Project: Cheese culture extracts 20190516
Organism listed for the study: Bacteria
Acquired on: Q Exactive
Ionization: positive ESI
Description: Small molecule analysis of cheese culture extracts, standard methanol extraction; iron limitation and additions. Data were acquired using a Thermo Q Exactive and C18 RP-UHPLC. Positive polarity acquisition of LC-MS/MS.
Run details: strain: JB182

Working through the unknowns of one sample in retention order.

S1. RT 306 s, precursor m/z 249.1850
249.185 60 precursor
231.175 21 C16H23O+ loss of H2O
203.180 12 C15H23+ loss of CH2O2
189.164 34 C14H21+ loss of C2H4O2
153.127 27 C10H17O+ loss of C6H8O
151.112 37 C10H15O+ loss of C6H10O
135.080 42 C9H11O+ loss of C7H14O
133.101 60 C10H13+ loss of C6H12O2
133.065 15 C9H9O+ loss of C7H16O
131.086 13 C10H11+ loss of C6H14O2
119.086 19 C9H11+ loss of C7H14O2
117.070 13 C9H9+ loss of C7H16O2
107.086 18 C8H11+ loss of C8H14O2
107.049 33 C7H7O+ loss of C9H18O
105.070 14 C8H9+ loss of C8H16O2
99.080 94 C6H11O+ loss of C10H14O
93.070 15 C7H9+ loss of C9H16O2
91.054 23 C7H7+ loss of C9H18O2
81.070 12 C6H9+ loss of C10H16O2
79.054 12 C6H7+ loss of C10H18O2
71.086 100 C5H11+ loss of C11H14O2
67.055 12 C5H7+ loss of C11H18O2
-> A weak lead: FA 16:3;O, C16H26O3, [M+H-H2O]+. Estimated probability 0.67.

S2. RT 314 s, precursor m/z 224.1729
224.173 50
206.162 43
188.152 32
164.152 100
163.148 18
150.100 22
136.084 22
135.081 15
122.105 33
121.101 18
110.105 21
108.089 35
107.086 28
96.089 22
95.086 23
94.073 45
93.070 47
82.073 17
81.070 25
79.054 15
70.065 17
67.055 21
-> Mass differences fit H2O to 206.162, 2 H2O to 188.152, C2H4O2 to 164.152. Low-mass fragments fit 70.065 C4H8N+. No confident formula. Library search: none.

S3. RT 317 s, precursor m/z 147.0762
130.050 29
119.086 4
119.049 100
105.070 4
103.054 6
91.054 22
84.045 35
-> Composition C5H11N2O3+; not identified further. Much of the strong signal is not assigned to this ion.

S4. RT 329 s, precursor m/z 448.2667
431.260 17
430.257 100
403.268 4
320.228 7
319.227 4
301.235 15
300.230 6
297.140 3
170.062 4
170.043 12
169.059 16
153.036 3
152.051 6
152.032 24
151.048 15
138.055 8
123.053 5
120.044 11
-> Mass differences fit H2O to 430.257. Low-mass fragments fit 138.055 C7H8NO2+. Ranked ion formulas (unconfirmed): C23H39NNaO6+, score 0.21. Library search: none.

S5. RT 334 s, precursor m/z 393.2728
393.273 100 precursor
375.262 1 C20H36N2NaO3+ loss of H2O
352.210 22
347.147 1
237.116 1
211.106 16 C8H16N2NaO3+ loss of C12H22O
205.159 1 C14H21O+ loss of C6H17N2NaO3
189.124 3 C8H17N2O3+
170.042 1 C5H9NNaO4+
166.084 20 C7H13NNaO2+
165.100 21 C7H14N2NaO+
150.089 1 C7H13NNaO+
143.118 1
126.092 13 C7H12NO+
121.101 1 C9H13+
105.034 2 C7H5O+
102.055 1 C4H8NO2+
84.081 7 C5H10N+
84.045 1 C4H6NO+
-> Likely formula C20H38N2O4 ([M+Na]+, ion C20H38N2NaO4+). Estimated probability 0.96.
Candidates for C20H38N2O4 [M+Na]+, with the chance of each: CCCCCCCCCCCC(=O)NC(CCCCNC(C)=O)C(=O)O (in silico): 0.21; none of these: 0.79

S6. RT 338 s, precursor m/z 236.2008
236.201 66 precursor
231.091 14
213.080 16
180.138 49 C11H18NO+ loss of C4H8
168.138 3
152.107 3
140.107 23 C8H14NO+ loss of C7H12
133.101 6 C10H13+ loss of C5H13NO
124.076 5 C7H10NO+ loss of C8H16
121.101 4
109.101 4
95.086 5 C7H11+ loss of C8H15NO
93.070 4 C7H9+ loss of C8H17NO
86.097 100 C5H12N+ loss of C10H14O
84.045 4
81.070 10 C6H9+ loss of C9H17NO
69.070 5 C5H9+ loss of C10H17NO
67.055 12 C5H7+ loss of C10H19NO
55.055 7 C4H7+ loss of C11H19NO
-> Best ion formula, uncertain: C15H26NO+. Estimated probability 0.87.

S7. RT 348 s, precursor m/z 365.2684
347.259 25 C22H35O3+ loss of H2O
342.123 11
329.248 100 C22H33O2+ loss of 2 H2O
324.113 12
303.140 6
301.253 33 C21H33O+ loss of CH2O2 + H2O
298.133 8
280.122 59
262.111 13
211.105 9
189.128 6 C13H17O+ loss of C9H20O3
177.128 6 C12H17O+ loss of C10H20O3
166.084 11
165.100 8
163.112 6 C11H15O+
161.096 6 C11H13O+
149.097 5 C10H13O+
135.081 7 C9H11O+
133.102 6 C10H13+
121.101 6 C9H13+
107.086 6 C8H11+
95.086 8 C7H11+
-> Likely formula C22H36O4 ([M+H]+, ion C22H37O4+). Estimated probability 0.76.
Candidates for C22H36O4 [M+H]+, with the chance of each: 16,16-dimethyl Prostaglandin A1, CCCCC(C)(C)C(O)C=CC1C=CC(=O)C1CCCCCCC(=O)O: 0.30; none of these: 0.70

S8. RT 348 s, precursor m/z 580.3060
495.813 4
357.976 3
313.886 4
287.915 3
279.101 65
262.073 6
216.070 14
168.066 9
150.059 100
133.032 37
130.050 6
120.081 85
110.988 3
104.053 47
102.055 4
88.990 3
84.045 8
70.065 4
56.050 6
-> Low-mass fragments fit 168.066 C8H10NO3+, 130.050 C5H8NO3+, 120.081 C8H10N+, 84.045 C4H6NO+. Ranked ion formulas (unconfirmed): C29H46N3O7S+, score 0.47. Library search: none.

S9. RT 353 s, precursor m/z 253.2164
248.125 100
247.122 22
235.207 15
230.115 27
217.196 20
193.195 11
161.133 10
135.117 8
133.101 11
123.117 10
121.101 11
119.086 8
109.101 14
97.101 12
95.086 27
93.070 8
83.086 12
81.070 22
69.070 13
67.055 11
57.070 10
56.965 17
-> Composition C16H29O2+; not identified further.

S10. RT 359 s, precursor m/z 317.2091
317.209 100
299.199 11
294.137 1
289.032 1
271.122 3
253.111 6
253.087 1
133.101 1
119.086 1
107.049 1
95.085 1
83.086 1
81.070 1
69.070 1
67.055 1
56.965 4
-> Best ion formula, uncertain: C18H30NaO3+. This scan alone may not settle the call.

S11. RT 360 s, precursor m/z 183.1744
123.117 7 C9H15+ loss of C3H8O
113.964 3
109.101 41 C8H13+ loss of C4H10O
97.101 10 C7H13+ loss of C5H10O
95.086 100 C7H11+ loss of C5H12O
85.065 5 C5H9O+ loss of C7H14
83.086 26 C6H11+ loss of C6H12O
81.070 37 C6H9+ loss of C6H14O
69.070 8 C5H9+ loss of C7H14O
67.055 35 C5H7+ loss of C7H16O
57.070 3
56.965 4
55.055 18 C4H7+ loss of C8H16O
-> Likely formula C12H22O ([M+H]+, ion C12H23O+). Estimated probability 0.71.

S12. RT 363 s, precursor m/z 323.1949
323.194 100 precursor
321.114 4
306.168 8 C15H25NNaO4+ loss of NH3
300.156 25
277.137 4
227.036 5
193.067 2
169.059 16 C5H10N2NaO3+ loss of C10H18O
152.032 13 C5H7NNaO3+ loss of C10H21NO
151.048 11 C5H8N2NaO2+ loss of C10H20O2
135.116 2 C10H15+ loss of C5H13N2NaO4
123.053 2 C4H8N2NaO+
122.019 2
107.085 3 C8H11+
99.004 3
97.101 3 C7H13+
95.086 5 C7H11+
93.070 3 C7H9+
81.070 6 C6H9+
79.054 4 C6H7+
69.070 3 C5H9+
67.055 3 C5H7+
-> Best ion formula, uncertain: C15H28N2NaO4+. Estimated probability 0.56.

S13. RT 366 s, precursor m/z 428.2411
428.242 88 precursor
382.298 7
299.259 28
245.227 6 C18H29+ loss of C5H6NNaO5
170.043 10 C5H9NNaO4+
152.032 9 C5H7NNaO3+
148.061 100 C5H10NO4+
130.050 68 C5H8NO3+
127.112 9 C8H15O+
123.117 6 C9H15+
121.101 6 C9H13+
111.117 7 C8H15+
109.101 6 C8H13+
102.055 58 C4H8NO2+
97.101 14 C7H13+
95.086 8 C7H11+
84.045 60 C4H6NO+
83.086 11 C6H11+
81.070 9 C6H9+
69.070 10 C5H9+
67.055 4 C5H7+
57.070 16 C4H9+
-> Likely formula C23H35NO5 ([M+Na]+, ion C23H35NNaO5+). Class: Carboxylic acids and derivatives. This ion alone may not settle the call. Estimated probability 0.74.

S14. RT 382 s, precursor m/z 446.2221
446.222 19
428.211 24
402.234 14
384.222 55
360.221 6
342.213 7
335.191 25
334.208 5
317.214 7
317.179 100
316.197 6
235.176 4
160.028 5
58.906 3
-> Mass differences fit H2O to 428.211, C5H7NO3 to 317.179. No confident formula. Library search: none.

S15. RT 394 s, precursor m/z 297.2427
279.232 19 C18H31O2+ loss of H2O
149.133 23 C11H17+ loss of C7H16O3
139.112 17 C9H15O+ loss of C9H18O2
135.117 39 C10H15+ loss of C8H18O3
125.096 16 C8H13O+ loss of C10H20O2
123.117 19 C9H15+ loss of C9H18O3
121.101 46 C9H13+ loss of C9H20O3
111.081 16 C7H11O+ loss of C11H22O2
109.101 51 C8H13+ loss of C10H20O3
107.086 31 C8H11+ loss of C10H22O3
97.101 43 C7H13+
97.065 25 C6H9O+
95.086 100 C7H11+
93.070 32 C7H9+
85.101 18 C6H13+
83.086 53 C6H11+
81.070 76 C6H9+
71.086 32 C5H11+
69.070 50 C5H9+
67.055 45 C5H7+
57.070 41 C4H9+
55.055 25 C4H7+
-> A weak lead: FA 18:2;O, C18H32O3, [M+H]+. Estimated probability 0.53.

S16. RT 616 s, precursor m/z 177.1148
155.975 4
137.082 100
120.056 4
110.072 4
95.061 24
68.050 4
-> Low-mass fragments fit 137.082 C6H9N4+, 95.061 C5H7N2+. No confident formula. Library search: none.
